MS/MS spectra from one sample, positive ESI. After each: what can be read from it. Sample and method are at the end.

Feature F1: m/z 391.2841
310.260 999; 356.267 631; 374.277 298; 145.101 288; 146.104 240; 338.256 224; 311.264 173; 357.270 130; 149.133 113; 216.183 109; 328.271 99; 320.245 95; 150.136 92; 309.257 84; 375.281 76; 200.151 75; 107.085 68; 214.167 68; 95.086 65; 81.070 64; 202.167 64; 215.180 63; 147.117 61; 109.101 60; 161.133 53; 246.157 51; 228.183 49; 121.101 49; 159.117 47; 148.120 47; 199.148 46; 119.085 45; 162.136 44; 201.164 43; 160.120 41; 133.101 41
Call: Best ion formula, uncertain: C24H39O4+. Some main peaks are unassigned, so the spectrum may be mixed. Eluted at 285 s.

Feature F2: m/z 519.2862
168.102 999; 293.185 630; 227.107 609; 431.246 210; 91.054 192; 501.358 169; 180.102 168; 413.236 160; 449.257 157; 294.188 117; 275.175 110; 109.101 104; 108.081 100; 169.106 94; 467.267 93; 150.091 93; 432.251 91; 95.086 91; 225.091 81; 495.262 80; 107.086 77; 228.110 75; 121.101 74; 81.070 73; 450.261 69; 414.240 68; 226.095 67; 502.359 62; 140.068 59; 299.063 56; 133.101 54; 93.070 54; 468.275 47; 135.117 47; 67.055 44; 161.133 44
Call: Fragments with one fitting formula: 133.101 C10H13+, 109.101 C8H13+, 108.081 C7H10N+, 107.086 C8H11+, 95.086 C7H11+, 93.070 C7H9+, 91.054 C7H7+, 81.070 C6H9+. Commonly read as 91.054 (benzyl or tropylium), though other structures fit. Eluted at 280 s.

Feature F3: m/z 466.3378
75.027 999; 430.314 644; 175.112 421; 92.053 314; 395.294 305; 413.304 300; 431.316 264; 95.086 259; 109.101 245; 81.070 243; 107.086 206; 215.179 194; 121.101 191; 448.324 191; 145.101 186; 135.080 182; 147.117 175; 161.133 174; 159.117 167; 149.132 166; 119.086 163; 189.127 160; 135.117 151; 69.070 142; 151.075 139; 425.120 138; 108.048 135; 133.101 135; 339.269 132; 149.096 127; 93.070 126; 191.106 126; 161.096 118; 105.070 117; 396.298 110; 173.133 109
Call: [M+H]+ of C27H47NO3S; a weak lead is CSCCNC(=O)CCC(C)C1CCC2C3CCC4CC(O)CCC4(C)C3CC(O)C12C or something close to it. Class: Steroids and steroid derivatives. This scan alone may not settle the call. (p = 0.51). Eluted at 292 s.
Assigned peaks: 69.070 C5H9+ | 75.027 C3H7S+ | 81.070 C6H9+ | 92.053 C3H10NS+ | 93.070 C7H9+ | 95.086 C7H11+ | 105.070 C8H9+ | 107.086 C8H11+ | 108.048 C3H10NOS+ | 109.101 C8H13+ | 119.086 C9H11+ | 133.101 C10H13+ | 135.080 C9H11O+ | 135.117 C10H15+ | 145.101 C11H13+ | 147.117 C11H15+ | 149.096 C10H13O+ | 149.132 C11H17+ | 151.075 C9H11O2+ | 159.117 C12H15+ | 161.096 C11H13O+ | 161.133 C12H17+ | 173.133 C13H17+ | 175.112 C12H15O+ | 189.127 C13H17O+ | 191.106 C12H15O2+ | 215.179 C16H23+ | 339.269 C24H35O+ | 430.314 C27H44NOS+ | 448.324 C27H46NO2S+
Candidates for C27H47NO3S [M+H]+, with the chance of each: CSCCNC(=O)CCC(C)C1CCC2C3CCC4CC(O)CCC4(C)C3CC(O)C12C: 35% | CSCCNC(=O)CCC(C)C1CCC2C3C(O)CC4CC(O)CCC4(C)C3CCC12C: 15% | not listed: 50%

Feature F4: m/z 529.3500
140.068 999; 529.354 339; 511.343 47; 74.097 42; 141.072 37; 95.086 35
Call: The ion is C30H50NaO6+. This scan alone may not settle the call. Some main peaks are unassigned, so the spectrum may be mixed. Eluted at 286 s.

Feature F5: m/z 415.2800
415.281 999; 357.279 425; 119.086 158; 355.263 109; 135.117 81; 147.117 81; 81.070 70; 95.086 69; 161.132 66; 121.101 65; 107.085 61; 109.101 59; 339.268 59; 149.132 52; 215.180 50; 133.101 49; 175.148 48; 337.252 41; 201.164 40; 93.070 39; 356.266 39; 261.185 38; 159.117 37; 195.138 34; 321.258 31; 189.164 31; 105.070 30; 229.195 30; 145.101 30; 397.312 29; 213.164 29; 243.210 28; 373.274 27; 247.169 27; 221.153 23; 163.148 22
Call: [M+Na]+ of C24H40O4; probably ChenoDeoxyCholic acid, CC(CCC(=O)O)C1CCC2C3C(O)CC4CC(O)CCC4(C)C3CCC12C or a near isomer. Class: Steroids and steroid derivatives. (p = 0.85). Eluted at 297 s.
Assigned peaks: 81.070 C6H9+ | 93.070 C7H9+ | 95.086 C7H11+ | 105.070 C8H9+ | 107.085 C8H11+ | 109.101 C8H13+ | 119.086 C9H11+ | 133.101 C10H13+ | 135.117 C10H15+ | 145.101 C11H13+ | 147.117 C11H15+ | 149.132 C11H17+ | 159.117 C12H15+ | 161.132 C12H17+ | 163.148 C12H19+ | 175.148 C13H19+ | 189.164 C14H21+ | 195.138 C12H19O2+ | 201.164 C15H21+ | 213.164 C16H21+ | 215.180 C16H23+ | 221.153 C14H21O2+ | 229.195 C17H25+ | 243.210 C18H27+ | 261.185 C17H25O2+ | 415.281 C24H40NaO4+ (precursor)
Candidates for C24H40O4 [M+Na]+, with the chance of each: Deoxycholic acid, CC(CCC(=O)O)C1CCC2C3CCC4CC(O)CCC4(C)C3CC(O)C12C: 30% | CC(CCC(=O)O)C1CCC2C3CCC4CC(O)CCC4(C)C3C(O)CC12C: 7% | ChenoDeoxyCholic acid, CC(CCC(=O)O)C1CCC2C3C(O)CC4CC(O)CCC4(C)C3CCC12C: 7% | not listed: 56%

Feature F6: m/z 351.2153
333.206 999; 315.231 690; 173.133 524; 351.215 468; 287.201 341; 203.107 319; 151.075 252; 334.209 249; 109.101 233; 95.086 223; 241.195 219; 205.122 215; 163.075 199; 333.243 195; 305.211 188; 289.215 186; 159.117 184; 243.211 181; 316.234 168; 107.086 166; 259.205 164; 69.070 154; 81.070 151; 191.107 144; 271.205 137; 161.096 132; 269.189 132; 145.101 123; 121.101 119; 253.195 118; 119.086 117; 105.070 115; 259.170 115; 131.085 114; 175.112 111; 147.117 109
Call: Likely formula C20H30O5 ([M+H]+, ion C20H31O5+). (p = 0.83). Eluted at 257 s.
Assigned peaks: 69.070 C5H9+ | 81.070 C6H9+ | 95.086 C7H11+ | 105.070 C8H9+ | 107.086 C8H11+ | 109.101 C8H13+ | 119.086 C9H11+ | 131.085 C10H11+ | 145.101 C11H13+ | 147.117 C11H15+ | 151.075 C9H11O2+ | 159.117 C12H15+ | 161.096 C11H13O+ | 163.075 C10H11O2+ | 173.133 C13H17+ | 175.112 C12H15O+ | 191.107 C12H15O2+ | 203.107 C13H15O2+ | 205.122 C13H17O2+ | 241.195 C18H25+ | 243.211 C18H27+ | 253.195 C19H25+ | 259.170 C17H23O2+ | 259.205 C18H27O+ | 269.189 C19H25O+ | 271.205 C19H27O+ | 287.201 C19H27O2+ | 289.215 C19H29O2+ | 305.211 C19H29O3+ | 333.206 C20H29O4+ | 351.215 C20H31O5+ (precursor)

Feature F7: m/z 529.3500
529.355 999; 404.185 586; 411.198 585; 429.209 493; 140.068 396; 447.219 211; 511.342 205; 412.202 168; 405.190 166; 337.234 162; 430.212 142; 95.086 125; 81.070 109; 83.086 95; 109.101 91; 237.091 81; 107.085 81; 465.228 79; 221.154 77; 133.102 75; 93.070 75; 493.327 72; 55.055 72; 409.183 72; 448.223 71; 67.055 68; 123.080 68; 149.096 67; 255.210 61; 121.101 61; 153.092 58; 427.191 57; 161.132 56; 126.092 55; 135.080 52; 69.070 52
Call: Precursor loses H2O to 511.342, 2 H2O to 493.327. Fragments with one fitting formula: 161.132 C12H17+, 133.102 C10H13+, 109.101 C8H13+, 107.085 C8H11+, 95.086 C7H11+, 93.070 C7H9+, 83.086 C6H11+, 81.070 C6H9+, 69.070 C5H9+, 67.055 C5H7+, 55.055 C4H7+. Eluted at 297 s.

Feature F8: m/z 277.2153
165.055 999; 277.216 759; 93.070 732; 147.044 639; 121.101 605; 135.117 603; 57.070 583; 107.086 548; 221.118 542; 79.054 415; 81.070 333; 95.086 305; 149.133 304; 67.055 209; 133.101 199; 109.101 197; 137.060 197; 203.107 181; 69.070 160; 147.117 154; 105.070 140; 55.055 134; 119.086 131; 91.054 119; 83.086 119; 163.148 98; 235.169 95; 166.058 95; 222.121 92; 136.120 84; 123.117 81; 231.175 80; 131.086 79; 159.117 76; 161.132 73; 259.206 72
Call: The ion is C18H29O2+. (p = 1.00). Eluted at 303 s.
Assigned peaks: 55.055 C4H7+ | 57.070 C4H9+ | 67.055 C5H7+ | 69.070 C5H9+ | 79.054 C6H7+ | 81.070 C6H9+ | 83.086 C6H11+ | 91.054 C7H7+ | 93.070 C7H9+ | 95.086 C7H11+ | 105.070 C8H9+ | 107.086 C8H11+ | 109.101 C8H13+ | 119.086 C9H11+ | 123.117 C9H15+ | 131.086 C10H11+ | 133.101 C10H13+ | 135.117 C10H15+ | 137.060 C8H9O2+ | 147.117 C11H15+ | 149.133 C11H17+ | 159.117 C12H15+ | 161.132 C12H17+ | 163.148 C12H19+ | 231.175 C16H23O+ | 235.169 C15H23O2+ | 259.206 C18H27O+ | 277.216 C18H29O2+ (precursor)

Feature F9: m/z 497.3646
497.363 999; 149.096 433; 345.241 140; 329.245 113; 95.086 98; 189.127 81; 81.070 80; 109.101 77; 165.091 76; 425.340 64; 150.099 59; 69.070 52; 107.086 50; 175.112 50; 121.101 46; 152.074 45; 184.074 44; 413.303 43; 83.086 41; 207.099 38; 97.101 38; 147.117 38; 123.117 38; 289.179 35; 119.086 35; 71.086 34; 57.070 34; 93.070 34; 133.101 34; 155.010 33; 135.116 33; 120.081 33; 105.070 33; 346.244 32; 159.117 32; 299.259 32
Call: Best ion formula, uncertain: C30H50NaO4+. (p = 0.69). Eluted at 309 s.
Assigned peaks: 57.070 C4H9+ | 69.070 C5H9+ | 71.086 C5H11+ | 81.070 C6H9+ | 83.086 C6H11+ | 93.070 C7H9+ | 95.086 C7H11+ | 97.101 C7H13+ | 105.070 C8H9+ | 107.086 C8H11+ | 109.101 C8H13+ | 119.086 C9H11+ | 123.117 C9H15+ | 133.101 C10H13+ | 135.116 C10H15+ | 147.117 C11H15+ | 149.096 C10H13O+ | 159.117 C12H15+ | 165.091 C10H13O2+ | 175.112 C12H15O+ | 184.074 C9H12O4+• | 189.127 C13H17O+ | 207.099 C10H16NaO3+ | 299.259 C18H35O3+ | 497.363 C30H50NaO4+ (precursor)

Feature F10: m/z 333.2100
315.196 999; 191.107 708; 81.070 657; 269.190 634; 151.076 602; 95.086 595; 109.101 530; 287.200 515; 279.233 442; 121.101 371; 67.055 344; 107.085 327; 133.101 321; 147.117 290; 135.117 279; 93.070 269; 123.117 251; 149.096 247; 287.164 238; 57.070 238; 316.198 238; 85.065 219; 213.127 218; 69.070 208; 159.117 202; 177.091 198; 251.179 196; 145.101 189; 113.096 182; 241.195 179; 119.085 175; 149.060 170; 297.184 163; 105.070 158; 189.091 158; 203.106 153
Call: Fragments with one fitting formula: 159.117 C12H15+, 147.117 C11H15+, 145.101 C11H13+, 135.117 C10H15+, 133.101 C10H13+, 123.117 C9H15+, 119.085 C9H11+, 109.101 C8H13+, 107.085 C8H11+, 105.070 C8H9+, 95.086 C7H11+, 93.070 C7H9+, 81.070 C6H9+, 69.070 C5H9+, 67.055 C5H7+, 57.070 C4H9+. Eluted at 264 s.

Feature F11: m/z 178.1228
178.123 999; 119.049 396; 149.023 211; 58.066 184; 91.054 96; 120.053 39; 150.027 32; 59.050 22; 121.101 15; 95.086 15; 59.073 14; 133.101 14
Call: Likely formula C11H16NO ([M]+, ion C11H16NO+). (p = 0.90). Eluted at 260 s.
Assigned peaks: 58.066 C3H8N+ | 59.050 C3H7O+ | 91.054 C7H7+ | 119.049 C8H7O+ | 178.123 C11H16NO+ (precursor)
Candidates for C11H16NO [M]+, with the chance of each: (2-formylphenyl)methyl-trimethylazanium, C[N+](C)(C)Cc1ccccc1C=O: 30% | (3-formylphenyl)methyl-trimethylazanium, C[N+](C)(C)Cc1cccc(C=O)c1: 25% | trimethyl(phenacyl)azanium, C[N+](C)(C)CC(=O)c1ccccc1: 9% | not listed: 36%

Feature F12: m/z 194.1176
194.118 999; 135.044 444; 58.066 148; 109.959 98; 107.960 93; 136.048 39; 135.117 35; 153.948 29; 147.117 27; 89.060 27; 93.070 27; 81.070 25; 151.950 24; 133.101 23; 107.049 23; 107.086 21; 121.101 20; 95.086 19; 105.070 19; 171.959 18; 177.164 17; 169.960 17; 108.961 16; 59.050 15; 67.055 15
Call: Likely formula C11H15NO2 ([M+H]+, ion C11H16NO2+). (p = 0.88). Eluted at 259 s.
Assigned peaks: 58.066 C3H8N+ | 81.070 C6H9+ | 93.070 C7H9+ | 95.086 C7H11+ | 105.070 C8H9+ | 107.049 C7H7O+ | 107.086 C8H11+ | 133.101 C10H13+ | 135.044 C8H7O2+ | 135.117 C10H15+ | 194.118 C11H16NO2+ (precursor)

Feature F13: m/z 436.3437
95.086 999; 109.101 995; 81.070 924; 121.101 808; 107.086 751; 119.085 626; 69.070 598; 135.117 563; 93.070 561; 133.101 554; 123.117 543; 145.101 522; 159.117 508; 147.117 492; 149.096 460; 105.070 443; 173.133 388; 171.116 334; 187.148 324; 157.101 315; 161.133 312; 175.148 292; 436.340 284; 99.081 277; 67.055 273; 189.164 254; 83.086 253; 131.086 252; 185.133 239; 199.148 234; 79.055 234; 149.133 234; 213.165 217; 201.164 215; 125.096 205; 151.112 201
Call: Ranked ion formulas (unconfirmed): C26H46NO4+ 0.56. The first would be C26H45NO4 as [M+H]+. If C26H46NO4+: assigned ions: 213.165 C16H21+, 201.164 C15H21+, 199.148 C15H19+, 189.164 C14H21+, 187.148 C14H19+, 185.133 C14H17+, 175.148 C13H19+, 173.133 C13H17+, 171.116 C13H15+, 161.133 C12H17+, 159.117 C12H15+, 157.101 C12H13+, 151.112 C10H15O+, 149.133 C11H17+, 149.096 C10H13O+, 147.117 C11H15+, 145.101 C11H13+, 135.117 C10H15+, 133.101 C10H13+, 131.086 C10H11+, 125.096 C8H13O+, 123.117 C9H15+, 119.085 C9H11+, 109.101 C8H13+, 107.086 C8H11+, 105.070 C8H9+, 99.081 C6H11O+, 95.086 C7H11+, 93.070 C7H9+, 83.086 C6H11+, 81.070 C6H9+, 79.055 C6H7+, 69.070 C5H9+, 67.055 C5H7+. Eluted at 299 s.

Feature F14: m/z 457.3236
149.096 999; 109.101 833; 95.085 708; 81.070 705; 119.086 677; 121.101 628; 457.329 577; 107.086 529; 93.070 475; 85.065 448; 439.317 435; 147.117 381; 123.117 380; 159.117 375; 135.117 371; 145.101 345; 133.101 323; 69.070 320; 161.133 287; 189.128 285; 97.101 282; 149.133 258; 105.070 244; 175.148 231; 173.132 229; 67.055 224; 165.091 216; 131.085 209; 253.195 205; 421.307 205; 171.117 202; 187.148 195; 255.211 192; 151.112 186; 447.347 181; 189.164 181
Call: Fragments with one fitting formula: 173.132 C13H17+, 171.117 C13H15+, 161.133 C12H17+, 159.117 C12H15+, 149.133 C11H17+, 147.117 C11H15+, 145.101 C11H13+, 135.117 C10H15+, 133.101 C10H13+, 131.085 C10H11+, 123.117 C9H15+, 119.086 C9H11+, 109.101 C8H13+, 107.086 C8H11+, 105.070 C8H9+, 97.101 C7H13+, 95.085 C7H11+, 93.070 C7H9+, 81.070 C6H9+, 69.070 C5H9+, 67.055 C5H7+. Ranked ion formulas (unconfirmed): C24H45N2O6+ 0.27. Eluted at 291 s.

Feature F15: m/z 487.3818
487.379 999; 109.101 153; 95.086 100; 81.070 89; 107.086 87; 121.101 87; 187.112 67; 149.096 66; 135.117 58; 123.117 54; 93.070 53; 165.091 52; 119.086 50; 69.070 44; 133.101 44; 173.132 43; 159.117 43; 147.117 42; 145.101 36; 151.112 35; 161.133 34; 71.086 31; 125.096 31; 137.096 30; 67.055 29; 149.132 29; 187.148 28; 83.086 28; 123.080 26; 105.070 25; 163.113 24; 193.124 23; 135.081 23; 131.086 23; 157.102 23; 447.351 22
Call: The ion is C31H51O4+. This scan alone may not settle the call. (p = 0.93). Eluted at 310 s.
Assigned peaks: 67.055 C5H7+ | 69.070 C5H9+ | 71.086 C5H11+ | 81.070 C6H9+ | 83.086 C6H11+ | 93.070 C7H9+ | 95.086 C7H11+ | 105.070 C8H9+ | 107.086 C8H11+ | 109.101 C8H13+ | 119.086 C9H11+ | 123.080 C8H11O+ | 123.117 C9H15+ | 125.096 C8H13O+ | 131.086 C10H11+ | 133.101 C10H13+ | 135.081 C9H11O+ | 135.117 C10H15+ | 137.096 C9H13O+ | 145.101 C11H13+ | 147.117 C11H15+ | 149.096 C10H13O+ | 149.132 C11H17+ | 151.112 C10H15O+ | 157.102 C12H13+ | 159.117 C12H15+ | 161.133 C12H17+ | 163.113 C11H15O+ | 165.091 C10H13O2+ | 173.132 C13H17+ | 187.112 C13H15O+ | 187.148 C14H19+ | 487.379 C31H51O4+ (precursor)

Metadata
Sample origin: Rattus norvegicus
MS platform: Q Exactive
Material: feces
Project: ONR RatStudy
Repository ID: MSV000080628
